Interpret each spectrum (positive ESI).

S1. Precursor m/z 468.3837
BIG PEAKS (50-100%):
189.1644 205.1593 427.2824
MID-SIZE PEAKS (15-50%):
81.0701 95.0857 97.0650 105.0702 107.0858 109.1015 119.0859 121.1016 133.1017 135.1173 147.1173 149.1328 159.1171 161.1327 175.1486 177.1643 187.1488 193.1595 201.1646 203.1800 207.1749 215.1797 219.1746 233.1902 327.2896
Low-mass fragments fit 161.1327 C12H17+, 159.1171 C12H15+, 149.1328 C11H17+, 147.1173 C11H15+, 135.1173 C10H15+, 133.1017 C10H13+, 119.0859 C9H11+, 109.1015 C8H13+, 107.0858 C8H11+, 105.0702 C8H9+, 97.0650 C6H9O+, 95.0857 C7H11+, 81.0701 C6H9+. tR 314 s.

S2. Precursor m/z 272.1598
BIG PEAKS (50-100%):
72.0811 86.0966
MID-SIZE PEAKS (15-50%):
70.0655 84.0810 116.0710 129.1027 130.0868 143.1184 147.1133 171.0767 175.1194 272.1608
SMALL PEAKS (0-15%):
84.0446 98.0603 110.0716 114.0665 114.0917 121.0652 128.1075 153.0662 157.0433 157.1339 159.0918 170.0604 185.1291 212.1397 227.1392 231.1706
C12H22N3O4+; most likely C12H21N3O4 as [M+H]+. No structure assigned. (p = 0.73). tR 45 s.
Chance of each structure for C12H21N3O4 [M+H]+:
- Gly-Val-Pro, CC(C)C(NC(=O)CN)C(=O)N1CCCC1C(=O)O (0.08)
- CCC(C)C(NC(N)=O)C(=O)N1CCCC1C(=O)O (in silico) (0.03)
- other (0.89)
Peaks:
- 272.1608: C12H22N3O4+ precursor
- 227.1392: C11H19N2O3+ (CH3NO lost)
- 212.1397: C10H18N3O2+ (C2H4O2 lost)
- 185.1291: C9H17N2O2+ (C3H5NO2 lost)
- 171.0767: C7H11N2O3+ (C5H11NO lost)
- 159.0918: C10H11N2+ (C2H11NO4 lost)
- 157.1339: C8H17N2O+ (C4H5NO3 lost)
- 153.0662: C7H9N2O2+ (C5H13NO2 lost)
- 147.1133: C6H15N2O2+ (C6H7NO2 lost)
- 143.1184: C7H15N2O+ (C5H7NO3 lost)
- 130.0868: C6H12NO2+ (C6H10N2O2 lost)
- 129.1027: C6H13N2O+ (C6H9NO3 lost)
- 128.1075: C7H14NO+ (C5H8N2O3 lost)
- 121.0652: C8H9O+ (C4H13N3O3 lost)
- 116.0710: C5H10NO2+ (C7H12N2O2 lost)
- 114.0917: C6H12NO+ (C6H10N2O3 lost)
- 114.0665: C4H8N3O+ (C8H14O3 lost)
- 110.0716: C5H8N3+ (C7H14O4 lost)
- 98.0603: C5H8NO+ (C7H14N2O3 lost)
- 86.0966: C5H12N+ (C7H10N2O4 lost)
- 84.0810: C5H10N+ (C7H12N2O4 lost)
- 84.0446: C4H6NO+ (C8H16N2O3 lost)
- 72.0811: C4H10N+
- 70.0655: C4H8N+

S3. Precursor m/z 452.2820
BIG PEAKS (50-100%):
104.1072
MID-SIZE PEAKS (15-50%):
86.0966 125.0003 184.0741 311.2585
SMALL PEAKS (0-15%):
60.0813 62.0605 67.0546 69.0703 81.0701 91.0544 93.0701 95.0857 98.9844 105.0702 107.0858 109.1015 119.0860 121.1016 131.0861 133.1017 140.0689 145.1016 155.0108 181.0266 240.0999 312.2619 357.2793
Low-mass fragments fit 145.1016 C11H13+, 133.1017 C10H13+, 131.0861 C10H11+, 119.0860 C9H11+, 109.1015 C8H13+, 107.0858 C8H11+, 105.0702 C8H9+, 104.1072 C5H14NO+, 95.0857 C7H11+, 93.0701 C7H9+, 91.0544 C7H7+, 86.0966 C5H12N+, 81.0701 C6H9+, 69.0703 C5H9+, 67.0546 C5H7+, 62.0605 C2H8NO+, 60.0813 C3H10N+. Often a marker: 104.1072 (choline); isomers are possible. tR 296 s.

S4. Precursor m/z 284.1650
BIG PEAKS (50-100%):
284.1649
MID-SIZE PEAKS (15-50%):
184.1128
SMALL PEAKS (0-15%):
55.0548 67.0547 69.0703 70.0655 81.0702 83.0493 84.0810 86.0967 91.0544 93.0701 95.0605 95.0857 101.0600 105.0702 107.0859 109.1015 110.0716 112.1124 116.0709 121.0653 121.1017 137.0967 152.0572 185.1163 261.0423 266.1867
Tentative composition C18H22NO2+. (p = 0.55). tR 162 s.
Peaks:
- 284.1649: C18H22NO2+ precursor
- 184.1128: C13H14N+ (C5H8O2 lost)
- 137.0967: C9H13O+ (C9H9NO lost)
- 121.0653: C8H9O+ (C10H13NO lost)
- 116.0709: C5H10NO2+ (C13H12 lost)
- 112.1124: C7H14N+ (C11H8O2 lost)
- 109.1015: C8H13+ (C10H9NO2 lost)
- 107.0859: C8H11+ (C10H11NO2 lost)
- 105.0702: C8H9+ (C10H13NO2 lost)
- 101.0600: C5H9O2+ (C13H13N lost)
- 95.0857: C7H11+ (C11H11NO2 lost)
- 93.0701: C7H9+ (C11H13NO2 lost)
- 91.0544: C7H7+ (C11H15NO2 lost)
- 86.0967: C5H12N+ (C13H10O2 lost)
- 84.0810: C5H10N+
- 83.0493: C5H7O+
- 81.0702: C6H9+
- 70.0655: C4H8N+
- 69.0703: C5H9+
- 67.0547: C5H7+
- 55.0548: C4H7+

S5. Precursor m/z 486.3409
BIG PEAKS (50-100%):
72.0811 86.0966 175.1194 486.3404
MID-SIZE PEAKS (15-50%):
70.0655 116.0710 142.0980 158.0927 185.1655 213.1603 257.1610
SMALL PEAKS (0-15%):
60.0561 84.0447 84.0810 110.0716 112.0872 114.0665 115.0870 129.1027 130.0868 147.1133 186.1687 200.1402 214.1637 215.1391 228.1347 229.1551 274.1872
C22H44N7O5+; most likely C22H43N7O5 as [M+H]+. No structure assigned. Class: Polypeptides. (p = 0.85). tR 55 s.
Peaks:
- 486.3404: C22H44N7O5+ precursor
- 274.1872: C11H24N5O3+
- 257.1610: C11H21N4O3+
- 229.1551: C11H21N2O3+
- 228.1347: C10H18N3O3+
- 215.1391: C10H19N2O3+
- 213.1603: C11H21N2O2+
- 200.1402: C9H18N3O2+
- 185.1655: C10H21N2O+
- 175.1194: C6H15N4O2+
- 158.0927: C6H12N3O2+
- 147.1133: C6H15N2O2+
- 142.0980: C6H12N3O+
- 130.0868: C6H12NO2+
- 129.1027: C6H13N2O+
- 116.0710: C5H10NO2+
- 115.0870: C5H11N2O+
- 114.0665: C4H8N3O+
- 112.0872: C5H10N3+
- 110.0716: C5H8N3+
- 86.0966: C5H12N+
- 84.0810: C5H10N+
- 84.0447: C4H6NO+
- 72.0811: C4H10N+
- 70.0655: C4H8N+

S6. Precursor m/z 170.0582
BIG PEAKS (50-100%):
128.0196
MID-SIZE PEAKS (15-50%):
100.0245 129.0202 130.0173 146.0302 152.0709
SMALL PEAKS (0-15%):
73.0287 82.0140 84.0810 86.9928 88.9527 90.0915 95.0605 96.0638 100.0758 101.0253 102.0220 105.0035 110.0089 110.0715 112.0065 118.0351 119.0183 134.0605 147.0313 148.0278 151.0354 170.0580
Losses from the precursor: HPO3 to 90.0915. Low-mass fragments fit 110.0715 C5H8N3+, 90.0915 C4H12NO+, 73.0287 C3H5O2+. tR 19 s.

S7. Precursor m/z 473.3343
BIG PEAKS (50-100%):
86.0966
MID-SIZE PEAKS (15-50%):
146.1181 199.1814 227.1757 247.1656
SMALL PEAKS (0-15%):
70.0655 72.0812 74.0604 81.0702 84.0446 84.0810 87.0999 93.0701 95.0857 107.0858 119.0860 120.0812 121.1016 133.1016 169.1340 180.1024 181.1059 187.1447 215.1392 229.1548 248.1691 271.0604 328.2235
Low-mass fragments fit 169.1340 C9H17N2O+, 146.1181 C7H16NO2+, 133.1016 C10H13+, 120.0812 C8H10N+, 119.0860 C9H11+, 107.0858 C8H11+, 95.0857 C7H11+, 93.0701 C7H9+, 86.0966 C5H12N+, 84.0810 C5H10N+, 84.0446 C4H6NO+, 81.0702 C6H9+, 74.0604 C3H8NO+, 72.0812 C4H10N+, 70.0655 C4H8N+. Often a marker: 86.0966 (leucine or isoleucine immonium); isomers are possible. Formula candidates: C23H45N4O6+, score 0.20. tR 187 s.

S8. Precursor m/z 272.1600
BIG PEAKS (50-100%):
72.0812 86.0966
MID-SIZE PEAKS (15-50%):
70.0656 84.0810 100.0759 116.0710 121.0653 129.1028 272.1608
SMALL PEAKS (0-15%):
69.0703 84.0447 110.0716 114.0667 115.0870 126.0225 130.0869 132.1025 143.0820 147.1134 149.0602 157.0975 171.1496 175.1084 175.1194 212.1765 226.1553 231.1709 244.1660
C12H22N3O4+; most likely C12H21N3O4 as [M+H]+. No structure assigned. (p = 0.73). tR 67 s.
Chance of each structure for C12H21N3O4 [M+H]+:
- Gly-Val-Pro, CC(C)C(NC(=O)CN)C(=O)N1CCCC1C(=O)O (0.08)
- CCC(C)C(NC(N)=O)C(=O)N1CCCC1C(=O)O (in silico) (0.03)
- other (0.89)
Peaks:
- 272.1608: C12H22N3O4+ precursor
- 244.1660: C11H22N3O3+ (CO lost)
- 226.1553: C11H20N3O2+ (CH2O2 lost)
- 175.1084: C7H15N2O3+ (C5H7NO lost)
- 171.1496: C9H19N2O+ (C3H3NO3 lost)
- 157.0975: C7H13N2O2+ (C5H9NO2 lost)
- 149.0602: C9H9O2+ (C3H13N3O2 lost)
- 147.1134: C6H15N2O2+ (C6H7NO2 lost)
- 143.0820: C6H11N2O2+ (C6H11NO2 lost)
- 132.1025: C6H14NO2+ (C6H8N2O2 lost)
- 130.0869: C6H12NO2+ (C6H10N2O2 lost)
- 129.1028: C6H13N2O+ (C6H9NO3 lost)
- 121.0653: C8H9O+ (C4H13N3O3 lost)
- 116.0710: C5H10NO2+ (C7H12N2O2 lost)
- 115.0870: C5H11N2O+ (C7H11NO3 lost)
- 114.0667: C4H8N3O+ (C8H14O3 lost)
- 110.0716: C5H8N3+ (C7H14O4 lost)
- 100.0759: C5H10NO+ (C7H12N2O3 lost)
- 86.0966: C5H12N+ (C7H10N2O4 lost)
- 84.0810: C5H10N+ (C7H12N2O4 lost)
- 84.0447: C4H6NO+ (C8H16N2O3 lost)
- 72.0812: C4H10N+
- 70.0656: C4H8N+
- 69.0703: C5H9+

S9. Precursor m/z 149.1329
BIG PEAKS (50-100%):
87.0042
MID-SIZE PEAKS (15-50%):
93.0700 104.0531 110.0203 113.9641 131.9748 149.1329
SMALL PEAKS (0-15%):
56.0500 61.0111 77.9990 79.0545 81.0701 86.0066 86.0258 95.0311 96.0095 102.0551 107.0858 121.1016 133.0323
The ion is C11H17+. Possibly formed in the source. Much of the strong signal is not assigned to this ion. tR 227 s.

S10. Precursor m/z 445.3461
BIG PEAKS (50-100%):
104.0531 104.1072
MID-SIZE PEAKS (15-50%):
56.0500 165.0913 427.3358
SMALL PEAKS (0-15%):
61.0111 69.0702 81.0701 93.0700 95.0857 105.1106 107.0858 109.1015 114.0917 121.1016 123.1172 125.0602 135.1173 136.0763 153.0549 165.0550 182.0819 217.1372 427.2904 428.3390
Losses from the precursor: H2O to 427.3358. Formula candidates: C24H49N2O3S+, score 0.60. If right, neutral C24H48N2O3S, [M+H]+. If C24H49N2O3S+: fragments: 427.3358 C24H47N2O2S+, 217.1372 C10H21N2OS+, 182.0819 C9H12NO3+, 165.0913 C10H13O2+, 165.0550 C9H9O3+, 153.0549 C8H9O3+, 136.0763 C8H10NO+, 135.1173 C10H15+, 125.0602 C7H9O2+, 123.1172 C9H15+, 114.0917 C6H12NO+, 109.1015 C8H13+, 107.0858 C8H11+, 104.1072 C5H14NO+, 104.0531 C4H10NS+, 95.0857 C7H11+, 93.0700 C7H9+, 81.0701 C6H9+, 69.0702 C5H9+, 61.0111 C2H5S+, 56.0500 C3H6N+. tR 331 s.

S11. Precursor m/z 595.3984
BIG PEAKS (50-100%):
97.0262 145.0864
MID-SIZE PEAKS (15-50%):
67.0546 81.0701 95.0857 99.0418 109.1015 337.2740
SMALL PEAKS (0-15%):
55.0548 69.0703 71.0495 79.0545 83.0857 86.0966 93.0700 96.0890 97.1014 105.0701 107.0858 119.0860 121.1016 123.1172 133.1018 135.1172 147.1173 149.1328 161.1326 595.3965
Low-mass fragments fit 149.1328 C11H17+, 147.1173 C11H15+, 145.0864 C7H13O3+, 135.1172 C10H15+, 133.1018 C10H13+, 123.1172 C9H15+, 119.0860 C9H11+, 109.1015 C8H13+, 107.0858 C8H11+, 105.0701 C8H9+, 97.1014 C7H13+, 95.0857 C7H11+, 93.0700 C7H9+, 83.0857 C6H11+, 81.0701 C6H9+, 79.0545 C6H7+, 71.0495 C4H7O+, 69.0703 C5H9+, 67.0546 C5H7+, 55.0548 C4H7+. tR 333 s.

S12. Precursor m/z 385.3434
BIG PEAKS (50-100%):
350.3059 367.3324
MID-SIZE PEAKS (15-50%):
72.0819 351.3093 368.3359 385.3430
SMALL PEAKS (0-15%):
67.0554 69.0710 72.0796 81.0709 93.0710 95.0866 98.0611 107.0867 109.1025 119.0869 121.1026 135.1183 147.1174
Losses from the precursor: H2O to 367.3324, H2O + NH3 to 350.3059. tR 253 s.

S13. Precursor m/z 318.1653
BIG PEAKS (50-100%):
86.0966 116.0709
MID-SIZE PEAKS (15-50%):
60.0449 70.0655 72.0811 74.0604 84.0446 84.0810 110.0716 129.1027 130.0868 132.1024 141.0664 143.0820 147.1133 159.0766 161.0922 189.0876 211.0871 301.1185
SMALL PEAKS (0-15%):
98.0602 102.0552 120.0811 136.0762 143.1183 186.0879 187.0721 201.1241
Tentative composition C13H24N3O6+. A better scan would help confirm this. (p = 0.62). tR 45 s.
Peaks:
- 201.1241: C9H17N2O3+ (C4H7NO3 lost)
- 189.0876: C7H13N2O4+ (C6H11NO2 lost)
- 187.0721: C7H11N2O4+ (C6H13NO2 lost)
- 186.0879: C7H12N3O3+ (C6H12O3 lost)
- 161.0922: C6H13N2O3+ (C7H11NO3 lost)
- 159.0766: C6H11N2O3+ (C7H13NO3 lost)
- 147.1133: C6H15N2O2+ (C7H9NO4 lost)
- 143.1183: C7H15N2O+ (C6H9NO5 lost)
- 143.0820: C6H11N2O2+ (C7H13NO4 lost)
- 141.0664: C6H9N2O2+ (C7H15NO4 lost)
- 136.0762: C8H10NO+ (C5H14N2O5 lost)
- 132.1024: C6H14NO2+ (C7H10N2O4 lost)
- 130.0868: C6H12NO2+ (C7H12N2O4 lost)
- 129.1027: C6H13N2O+ (C7H11NO5 lost)
- 120.0811: C8H10N+ (C5H14N2O6 lost)
- 116.0709: C5H10NO2+
- 110.0716: C5H8N3+
- 102.0552: C4H8NO2+
- 98.0602: C5H8NO+
- 86.0966: C5H12N+
- 84.0810: C5H10N+
- 84.0446: C4H6NO+
- 74.0604: C3H8NO+
- 72.0811: C4H10N+
- 70.0655: C4H8N+
- 60.0449: C2H6NO+

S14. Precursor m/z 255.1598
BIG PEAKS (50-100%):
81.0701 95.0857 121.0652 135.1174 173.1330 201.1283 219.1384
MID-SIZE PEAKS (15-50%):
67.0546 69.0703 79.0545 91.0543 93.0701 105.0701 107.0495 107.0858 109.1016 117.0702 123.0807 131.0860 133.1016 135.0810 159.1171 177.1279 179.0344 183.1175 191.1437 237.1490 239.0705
Losses from the precursor: H2O to 237.1490, 2 H2O to 219.1384, 3 H2O to 201.1283, CH2O2 + H2O to 191.1437. Low-mass fragments fit 135.1174 C10H15+, 135.0810 C9H11O+, 133.1016 C10H13+, 123.0807 C8H11O+, 121.0652 C8H9O+, 109.1016 C8H13+, 107.0858 C8H11+, 107.0495 C7H7O+, 105.0701 C8H9+, 95.0857 C7H11+, 93.0701 C7H9+, 91.0543 C7H7+, 81.0701 C6H9+, 79.0545 C6H7+, 69.0703 C5H9+, 67.0546 C5H7+. Often a marker: 91.0543 (benzyl or tropylium); isomers are possible. tR 183 s.

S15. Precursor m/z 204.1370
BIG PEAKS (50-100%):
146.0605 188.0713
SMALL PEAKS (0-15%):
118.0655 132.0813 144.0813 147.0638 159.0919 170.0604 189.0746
Low-mass fragments fit 159.0919 C10H11N2+, 144.0813 C10H10N+, 118.0655 C8H8N+. tR 66 s.

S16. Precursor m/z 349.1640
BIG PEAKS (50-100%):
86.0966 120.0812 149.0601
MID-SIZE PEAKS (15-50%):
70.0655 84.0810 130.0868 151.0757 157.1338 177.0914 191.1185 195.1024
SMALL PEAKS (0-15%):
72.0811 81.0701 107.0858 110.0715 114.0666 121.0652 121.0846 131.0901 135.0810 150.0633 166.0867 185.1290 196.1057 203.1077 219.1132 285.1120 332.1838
Low-mass fragments fit 157.1338 C8H17N2O+, 130.0868 C6H12NO2+, 121.0652 C8H9O+, 120.0812 C8H10N+, 114.0666 C4H8N3O+, 110.0715 C5H8N3+, 86.0966 C5H12N+, 84.0810 C5H10N+, 72.0811 C4H10N+, 70.0655 C4H8N+. Often a marker: 120.0812 (phenylalanine immonium), 86.0966 (leucine or isoleucine immonium), 84.0810 (lysine or pipecolate immonium); isomers are possible. tR 146 s.

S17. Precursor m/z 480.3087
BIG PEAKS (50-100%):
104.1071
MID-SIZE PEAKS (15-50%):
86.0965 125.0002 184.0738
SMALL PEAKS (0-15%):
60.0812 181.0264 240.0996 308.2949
C23H47NO7P+; most likely C23H46NO7P as [M+H]+. No structure assigned. Class: Glycerophospholipids. (p = 0.97). tR 312 s.
Peaks:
- 308.2949: C20H38NO+ (C3H9O6P lost)
- 240.0996: C8H19NO5P+
- 184.0738: C5H15NO4P+
- 181.0264: C5H10O5P+
- 125.0002: C2H6O4P+
- 104.1071: C5H14NO+
- 86.0965: C5H12N+
- 60.0812: C3H10N+

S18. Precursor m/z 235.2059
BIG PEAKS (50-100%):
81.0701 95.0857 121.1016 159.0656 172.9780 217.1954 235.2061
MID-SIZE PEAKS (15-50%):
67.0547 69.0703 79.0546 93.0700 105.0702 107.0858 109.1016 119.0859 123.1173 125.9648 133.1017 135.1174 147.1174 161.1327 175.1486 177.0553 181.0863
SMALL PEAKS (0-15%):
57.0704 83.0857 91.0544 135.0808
Losses from the precursor: H2O to 217.1954. Low-mass fragments fit 161.1327 C12H17+, 147.1174 C11H15+, 135.1174 C10H15+, 135.0808 C9H11O+, 133.1017 C10H13+, 123.1173 C9H15+, 119.0859 C9H11+, 109.1016 C8H13+, 107.0858 C8H11+, 105.0702 C8H9+, 95.0857 C7H11+, 93.0700 C7H9+, 91.0544 C7H7+, 83.0857 C6H11+, 81.0701 C6H9+, 79.0546 C6H7+, 69.0703 C5H9+, 67.0547 C5H7+, 57.0704 C4H9+. Often a marker: 91.0544 (benzyl or tropylium); isomers are possible. tR 233 s.

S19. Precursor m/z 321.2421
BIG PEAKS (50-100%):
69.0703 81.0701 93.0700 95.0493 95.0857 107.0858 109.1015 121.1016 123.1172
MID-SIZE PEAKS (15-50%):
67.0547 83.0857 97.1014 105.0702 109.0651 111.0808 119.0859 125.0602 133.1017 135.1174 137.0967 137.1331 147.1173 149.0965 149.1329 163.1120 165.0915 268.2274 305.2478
C20H33O3+; most likely C20H32O3 as [M+H]+. No structure assigned. A better scan would help confirm this. (p = 0.74). tR 241 s.
Peaks:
- 165.0915: C10H13O2+ (C10H20O lost)
- 163.1120: C11H15O+ (C9H18O2 lost)
- 149.1329: C11H17+ (C9H16O3 lost)
- 149.0965: C10H13O+ (C10H20O2 lost)
- 147.1173: C11H15+ (C9H18O3 lost)
- 137.1331: C10H17+ (C10H16O3 lost)
- 137.0967: C9H13O+ (C11H20O2 lost)
- 135.1174: C10H15+ (C10H18O3 lost)
- 133.1017: C10H13+ (C10H20O3 lost)
- 125.0602: C7H9O2+ (C13H24O lost)
- 123.1172: C9H15+ (C11H18O3 lost)
- 119.0859: C9H11+
- 111.0808: C7H11O+
- 109.1015: C8H13+
- 109.0651: C7H9O+
- 107.0858: C8H11+
- 105.0702: C8H9+
- 97.1014: C7H13+
- 95.0857: C7H11+
- 95.0493: C6H7O+
- 93.0700: C7H9+
- 83.0857: C6H11+
- 81.0701: C6H9+
- 69.0703: C5H9+
- 67.0547: C5H7+

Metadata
Source: Mus musculus
Acquired on: Q-Exactive
Material: feces
Genotype: Apoe knockout
Title: ApoEKO IHC mousegut
